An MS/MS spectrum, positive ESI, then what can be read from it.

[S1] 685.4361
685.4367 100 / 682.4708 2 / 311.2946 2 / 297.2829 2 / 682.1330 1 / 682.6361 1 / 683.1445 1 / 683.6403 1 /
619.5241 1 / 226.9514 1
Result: Composition C42H63NaO4P+; not identified further. This ion alone may not settle the call. RT 11.3 min.

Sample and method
Species: Mus musculus
Mass spectrometer: impact
Preparation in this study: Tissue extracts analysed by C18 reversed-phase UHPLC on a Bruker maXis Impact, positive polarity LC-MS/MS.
Sample: treatment: Trichomonas colonization; method: C18 RP-UHPLC positive maXis Impact; material: vagina
Keywords: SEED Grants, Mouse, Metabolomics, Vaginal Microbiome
